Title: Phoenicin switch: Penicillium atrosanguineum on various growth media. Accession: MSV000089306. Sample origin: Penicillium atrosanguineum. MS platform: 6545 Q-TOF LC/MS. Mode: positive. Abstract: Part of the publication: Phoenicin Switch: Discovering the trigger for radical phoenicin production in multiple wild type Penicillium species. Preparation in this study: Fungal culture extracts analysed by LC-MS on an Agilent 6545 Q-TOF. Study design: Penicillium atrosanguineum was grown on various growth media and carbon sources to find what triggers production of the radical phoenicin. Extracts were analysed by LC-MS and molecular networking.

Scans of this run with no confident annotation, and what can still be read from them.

{"spectrum": "F1", "parent_mz": 275.0552, "charge_state": "1+", "retention_time_s": 206, "mz": [69.0335,97.0279,117.0670,128.1034,129.0668,137.0238,163.0741,165.0177,173.0581,189.0164,191.0717,219.0643,222.1568,229.0478,231.0638,247.0573,257.0436,275.0549], "ab": [0.040,0.069,0.065,0.038,0.101,0.044,0.062,0.090,0.120,0.030,0.261,0.650,0.066,0.117,0.243,0.592,0.400,1.000], "assignment": ["C4H5O+","C5H5O2+","","","","C7H5O3+","","C8H5O4+","C11H9O2+","","","C12H11O4+","","C13H9O4+","C13H11O4+","","C14H9O5+","C14H11O6+ (precursor)"]}
Result: Ion formula probably C14H11O6+.
Ranked candidates for C14H10O6 [M+H]+: 3,4,8,9-tetrahydroxy-1-methylbenzo[c]chromen-6-one, Cc1cc(O)c(O)c2oc(=O)c3cc(O)c(O)cc3c12 (0.06) | 3,4,9,10-tetrahydroxy-8-methylbenzo[c]chromen-6-one, Cc1cc2c(=O)oc3c(O)c(O)ccc3c2c(O)c1O (0.04) | 1,2,3-trihydroxy-6-methoxyxanthen-9-one, COc1ccc2c(=O)c3c(O)c(O)c(O)cc3oc2c1 (0.04) | something else (0.86)

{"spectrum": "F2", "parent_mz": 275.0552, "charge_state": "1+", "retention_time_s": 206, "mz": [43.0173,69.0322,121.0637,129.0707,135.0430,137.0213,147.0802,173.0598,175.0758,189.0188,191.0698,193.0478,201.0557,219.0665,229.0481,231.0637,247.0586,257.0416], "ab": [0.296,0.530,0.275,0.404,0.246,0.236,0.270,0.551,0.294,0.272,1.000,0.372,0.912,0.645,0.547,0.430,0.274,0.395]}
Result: Likely metal adduct ion.

{"spectrum": "F3", "parent_mz": 275.0552, "charge_state": "1+", "retention_time_s": 206, "mz": [43.0176,53.0373,55.0176,65.0383,67.0528,77.0379,79.0532,84.9595,91.0533,103.0528,115.0536,117.0697,123.0422,127.0526,128.0610,145.0598,173.0604,191.0697], "ab": [0.379,0.354,0.253,0.302,0.431,0.357,0.289,0.297,1.000,0.458,0.879,0.340,0.574,0.614,0.800,0.283,0.261,0.329], "assignment": ["C2H3O+","","C3H3O+","C5H5+","","C6H5+","C6H7+","","C7H7+","","C9H7+","","","","C10H8+•","","","C11H11O3+"]}
Result: Ion formula probably C14H11O6+.

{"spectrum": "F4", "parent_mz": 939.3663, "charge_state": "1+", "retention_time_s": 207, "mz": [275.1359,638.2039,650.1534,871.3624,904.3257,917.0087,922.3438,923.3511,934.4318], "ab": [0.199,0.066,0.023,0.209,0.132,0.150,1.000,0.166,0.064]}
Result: Mass differences fit NH3 to 922.3438, H2O + NH3 to 904.3257.

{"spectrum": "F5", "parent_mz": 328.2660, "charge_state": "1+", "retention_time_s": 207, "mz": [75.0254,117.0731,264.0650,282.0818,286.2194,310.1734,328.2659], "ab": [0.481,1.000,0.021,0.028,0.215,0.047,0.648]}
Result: Mass differences fit C3H6 to 286.2194. Formula candidates: C19H38NOS+, score 0.34.

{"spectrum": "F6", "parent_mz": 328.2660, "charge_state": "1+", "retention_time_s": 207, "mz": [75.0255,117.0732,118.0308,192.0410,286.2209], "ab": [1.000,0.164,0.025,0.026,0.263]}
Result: Formula candidates: C19H38NOS+, score 0.27.

{"spectrum": "F7", "parent_mz": 871.4283, "charge_state": "1+", "retention_time_s": 208, "mz": [70.0646,113.0595,113.0700,114.0540,131.0816,158.0811,170.0814,173.0920,191.1024,267.1326,285.1443,286.1472,303.1551,397.1953,457.2256,475.2400,569.2804], "ab": [0.026,0.028,0.022,0.089,0.279,0.021,0.028,0.598,0.130,0.074,1.000,0.033,0.116,0.030,0.023,0.045,0.117], "assignment": ["","","","C5H8NO2+","C5H11N2O2+","","","C7H13N2O3+","","C13H19N2O4+","","","","","","",""]}
Result: Ion C39H63N6O16+, likely [M+H]+ of C39H62N6O16; structure open.
Ranked candidates for C39H62N6O16 [M+H]+: CC(=O)NC(CCCN(O)C(=O)C=C(C)CCOC(=O)C(CCCN(O)C(=O)C=C(C)CCOC(=O)C(CCCN(O)C(=O)C=C(C)CCO)NC(C)=O)NC(C)=O)C(=O)O (in silico) (0.18) | something else (0.82)

{"spectrum": "F8", "parent_mz": 871.4283, "charge_state": "1+", "retention_time_s": 210, "mz": [86.0588,112.0761,113.0592,113.0707,114.0539,131.0812,155.0807,170.0811,173.0919,191.1024,267.1331,285.1442,303.1555,379.1870,397.1938,457.2299,475.2378,569.2814], "ab": [0.022,0.028,0.038,0.025,0.079,0.263,0.032,0.026,0.595,0.084,0.085,1.000,0.106,0.023,0.024,0.032,0.038,0.132], "assignment": ["","","","","C5H8NO2+","C5H11N2O2+","","","C7H13N2O3+","","","","","","","","",""]}
Result: Ion C39H63N6O16+, likely [M+H]+ of C39H62N6O16; structure open.
Ranked candidates for C39H62N6O16 [M+H]+: CC(=O)NC(CCCN(O)C(=O)C=C(C)CCOC(=O)C(CCCN(O)C(=O)C=C(C)CCOC(=O)C(CCCN(O)C(=O)C=C(C)CCO)NC(C)=O)NC(C)=O)C(=O)O (in silico) (0.18) | something else (0.82)

{"spectrum": "F9", "parent_mz": 871.4283, "charge_state": "1+", "retention_time_s": 212, "mz": [70.0655,86.0602,96.0444,112.0760,114.0545,128.0696,131.0816,155.0807,158.0814,173.0924,191.1024,267.1333,285.1447,286.1490,303.1552,457.2267,475.2402,569.2833], "ab": [0.026,0.030,0.025,0.041,0.075,0.025,0.272,0.030,0.034,0.519,0.083,0.091,1.000,0.022,0.099,0.040,0.025,0.119], "assignment": ["","","","C6H10NO+","C5H8NO2+","","C5H11N2O2+","","","C7H13N2O3+","","","","","","","",""]}
Result: Ion C39H63N6O16+, likely [M+H]+ of C39H62N6O16; structure open.
Ranked candidates for C39H62N6O16 [M+H]+: CC(=O)NC(CCCN(O)C(=O)C=C(C)CCOC(=O)C(CCCN(O)C(=O)C=C(C)CCOC(=O)C(CCCN(O)C(=O)C=C(C)CCO)NC(C)=O)NC(C)=O)C(=O)O (in silico) (0.18) | something else (0.82)

{"spectrum": "F10", "parent_mz": 372.1073, "charge_state": "1+", "retention_time_s": 213, "mz": [42.0329,44.0488,44.0555,69.0310,70.0656,112.0387,114.0541,276.0779,283.0585,288.0868,298.0860,299.0952,309.0754,311.0581,311.0925,326.1043,354.0970,372.1063], "ab": [0.049,0.100,0.031,0.027,0.027,0.311,0.044,0.036,0.085,0.055,0.030,0.027,0.068,0.035,0.049,0.100,0.468,1.000], "assignment": ["C2H4N+","C2H6N+","","","C4H8N+","C5H6NO2+","C5H8NO2+","","C16H11O5+","C15H14NO5+","","","C18H13O5+","","C18H15O5+","","C19H16NO6+","C19H18NO7+ (precursor)"]}
Result: Ion C19H18NO7+, likely [M+H]+ of C19H17NO7; structure open.
Ranked candidates for C19H17NO7 [M+H]+: CC(=O)c1c(O)c(C)c(O)c2c1OC1=CC(=O)C(=C(O)C=CN)C(=O)C12C (in silico) (0.15) | CC(=O)c1c(O)c(C(C)=O)c2c(c1O)C1(C)C(=O)C(=C(C)N)C(=O)C=C1O2 (in silico) (0.03) | something else (0.82)

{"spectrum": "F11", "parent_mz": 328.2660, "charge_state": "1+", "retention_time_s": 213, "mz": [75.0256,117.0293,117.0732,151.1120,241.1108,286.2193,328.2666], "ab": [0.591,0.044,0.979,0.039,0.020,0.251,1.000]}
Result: Mass differences fit C3H6 to 286.2193. Formula candidates: C19H38NOS+, score 0.33.

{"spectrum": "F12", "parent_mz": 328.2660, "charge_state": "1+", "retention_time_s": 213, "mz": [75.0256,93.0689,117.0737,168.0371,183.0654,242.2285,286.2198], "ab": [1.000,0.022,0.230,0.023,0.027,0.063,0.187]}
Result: Mass differences fit C3H6 to 286.2198. Formula candidates: C19H38NOS+, score 0.34.

{"spectrum": "F13", "parent_mz": 871.4283, "charge_state": "1+", "retention_time_s": 214, "mz": [86.0587,113.0701,114.0544,128.0692,131.0814,155.0840,173.0924,191.1031,267.1334,285.1440,286.1483,303.1549,380.1797,397.1982,457.2254,475.2345,569.2824,853.4174], "ab": [0.034,0.029,0.156,0.040,0.233,0.033,0.792,0.046,0.143,1.000,0.052,0.113,0.030,0.027,0.033,0.045,0.096,0.034], "assignment": ["","","C5H8NO2+","","C5H11N2O2+","","C7H13N2O3+","","","","","","","","","","",""]}
Result: Ion C39H63N6O16+, likely [M+H]+ of C39H62N6O16; structure open.
Ranked candidates for C39H62N6O16 [M+H]+: CC(=O)NC(CCCN(O)C(=O)C=C(C)CCOC(=O)C(CCCN(O)C(=O)C=C(C)CCOC(=O)C(CCCN(O)C(=O)C=C(C)CCO)NC(C)=O)NC(C)=O)C(=O)O (in silico) (0.18) | something else (0.82)

{"spectrum": "F14", "parent_mz": 871.4283, "charge_state": "1+", "retention_time_s": 215, "mz": [155.0853,170.0819,191.0988,285.1392,397.1910,457.2264,484.3250,486.2360,549.1244,569.2778,587.2914,759.3769,804.8094,853.4150,854.4196,862.2053,867.0834,871.4276], "ab": [0.007,0.014,0.019,0.019,0.017,0.012,0.011,0.010,0.013,0.026,0.037,0.134,0.005,0.019,0.011,0.005,0.011,1.000], "assignment": ["C12H11+","","","","","","","","","","","","","C39H61N6O15+","","","","C39H63N6O16+ (precursor)"]}
Result: Ion C39H63N6O16+, likely [M+H]+ of C39H62N6O16; structure open.
Ranked candidates for C39H62N6O16 [M+H]+: CC(=O)NC(CCCN(O)C(=O)C=C(C)CCOC(=O)C(CCCN(O)C(=O)C=C(C)CCOC(=O)C(CCCN(O)C(=O)C=C(C)CCO)NC(C)=O)NC(C)=O)C(=O)O (in silico) (0.22) | something else (0.78)

{"spectrum": "F15", "parent_mz": 871.4283, "charge_state": "1+", "retention_time_s": 215, "mz": [68.0495,96.0438,112.0741,113.0594,114.0547,131.0819,155.0839,158.0822,170.0817,173.0923,191.1022,267.1348,285.1443,286.1427,303.1560,379.1855,397.1904,569.2811], "ab": [0.027,0.035,0.027,0.036,0.112,0.278,0.025,0.091,0.030,0.540,0.115,0.120,1.000,0.026,0.072,0.048,0.025,0.158], "assignment": ["","","","","C5H8NO2+","C5H11N2O2+","","","","C7H13N2O3+","","","","","","","",""]}
Result: Ion C39H63N6O16+, likely [M+H]+ of C39H62N6O16; structure open.
Ranked candidates for C39H62N6O16 [M+H]+: CC(=O)NC(CCCN(O)C(=O)C=C(C)CCOC(=O)C(CCCN(O)C(=O)C=C(C)CCOC(=O)C(CCCN(O)C(=O)C=C(C)CCO)NC(C)=O)NC(C)=O)C(=O)O (in silico) (0.18) | something else (0.82)

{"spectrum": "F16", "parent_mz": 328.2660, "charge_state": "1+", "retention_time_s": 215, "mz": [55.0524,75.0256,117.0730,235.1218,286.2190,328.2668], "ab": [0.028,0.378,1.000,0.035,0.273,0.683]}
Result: Mass differences fit C3H6 to 286.2190. Formula candidates: C19H38NOS+, score 0.34.

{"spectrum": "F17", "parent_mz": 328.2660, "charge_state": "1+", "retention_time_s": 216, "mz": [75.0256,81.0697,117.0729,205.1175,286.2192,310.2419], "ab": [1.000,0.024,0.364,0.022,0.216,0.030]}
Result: Mass differences fit C3H6 to 286.2192. Formula candidates: C19H38NOS+, score 0.33.

{"spectrum": "F18", "parent_mz": 871.4283, "charge_state": "1+", "retention_time_s": 217, "mz": [131.0777,197.0394,285.1454,569.2791,587.2828,759.0514,759.3744,760.3564,760.4041,836.3998,853.4202,871.4262], "ab": [0.037,0.012,0.035,0.059,0.014,0.056,0.198,0.009,0.016,0.031,0.062,1.000], "assignment": ["","C4H9N2O7+","","","","","","C33H54N5O15+","","","C39H61N6O15+","C39H63N6O16+ (precursor)"]}
Result: Ion C39H63N6O16+, likely [M+H]+ of C39H62N6O16; structure open.
Ranked candidates for C39H62N6O16 [M+H]+: CC(=O)NC(CCCN(O)C(=O)C=C(C)CCOC(=O)C(CCCN(O)C(=O)C=C(C)CCOC(=O)C(CCCN(O)C(=O)C=C(C)CCO)NC(C)=O)NC(C)=O)C(=O)O (in silico) (0.22) | something else (0.78)

{"spectrum": "F19", "parent_mz": 871.4283, "charge_state": "1+", "retention_time_s": 218, "mz": [95.0494,114.0534,116.0724,128.0685,131.0814,158.0802,173.0918,191.1029,267.1315,285.1430,303.1546,370.1975,475.2431,569.2813], "ab": [0.044,0.056,0.023,0.076,0.385,0.053,0.510,0.044,0.130,1.000,0.083,0.028,0.024,0.153], "assignment": ["C6H7O+","","","","C5H11N2O2+","C7H12NO3+","C7H13N2O3+","","","C13H21N2O5+","","","",""]}
Result: Ion C39H63N6O16+, likely [M+H]+ of C39H62N6O16; structure open.
Ranked candidates for C39H62N6O16 [M+H]+: CC(=O)NC(CCCN(O)C(=O)C=C(C)CCOC(=O)C(CCCN(O)C(=O)C=C(C)CCOC(=O)C(CCCN(O)C(=O)C=C(C)CCO)NC(C)=O)NC(C)=O)C(=O)O (in silico) (0.18) | something else (0.82)

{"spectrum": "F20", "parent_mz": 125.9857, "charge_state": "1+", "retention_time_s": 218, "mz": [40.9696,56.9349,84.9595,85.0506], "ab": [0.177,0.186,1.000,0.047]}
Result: Likely inorganic or metal-containing ion. A better scan would help confirm this.

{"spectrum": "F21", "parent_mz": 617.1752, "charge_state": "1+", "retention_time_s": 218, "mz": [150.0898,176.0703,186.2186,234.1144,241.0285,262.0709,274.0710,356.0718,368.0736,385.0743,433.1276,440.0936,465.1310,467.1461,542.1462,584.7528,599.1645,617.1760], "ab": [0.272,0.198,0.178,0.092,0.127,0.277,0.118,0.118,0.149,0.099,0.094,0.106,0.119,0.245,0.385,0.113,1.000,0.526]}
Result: Mass differences fit H2O to 599.1645, C2H5NO2 to 542.1462. Formula candidates: C32H29N2O11+, score 0.71. The first would be C32H28N2O11 as [M+H]+. Under C32H29N2O11+: main product ions: 599.1645 C32H27N2O10+, 542.1462 C30H24NO9+, 440.0936 C22H18NO9+, 433.1276 C25H21O7+, 385.0743 C16H17O11+, 368.0736 C19H14NO7+, 274.0710 C14H12NO5+, 262.0709 C13H12NO5+, 176.0703 C10H10NO2+.

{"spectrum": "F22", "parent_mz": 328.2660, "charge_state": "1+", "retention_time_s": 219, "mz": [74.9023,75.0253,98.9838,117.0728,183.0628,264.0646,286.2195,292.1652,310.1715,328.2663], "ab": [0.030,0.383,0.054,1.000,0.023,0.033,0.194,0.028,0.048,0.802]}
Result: Mass differences fit C3H6 to 286.2195. Formula candidates: C19H38NOS+, score 0.31.

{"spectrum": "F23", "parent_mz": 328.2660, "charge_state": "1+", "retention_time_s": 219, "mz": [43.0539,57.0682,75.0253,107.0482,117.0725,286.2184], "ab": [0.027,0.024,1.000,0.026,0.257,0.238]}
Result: Mass differences fit C3H6 to 286.2184. Formula candidates: C19H38NOS+, score 0.34.

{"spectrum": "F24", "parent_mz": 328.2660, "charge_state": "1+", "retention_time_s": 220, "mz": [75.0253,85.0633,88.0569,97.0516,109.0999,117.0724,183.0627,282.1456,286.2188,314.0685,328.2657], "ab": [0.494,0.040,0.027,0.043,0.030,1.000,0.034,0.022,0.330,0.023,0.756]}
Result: Mass differences fit C3H6 to 286.2188. Formula candidates: C19H38NOS+, score 0.34.

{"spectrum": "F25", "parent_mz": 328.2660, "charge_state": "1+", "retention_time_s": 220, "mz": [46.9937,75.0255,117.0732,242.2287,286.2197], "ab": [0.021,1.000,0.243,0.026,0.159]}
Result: Mass differences fit C3H6 to 286.2197. Formula candidates: C19H38NOS+, score 0.33.
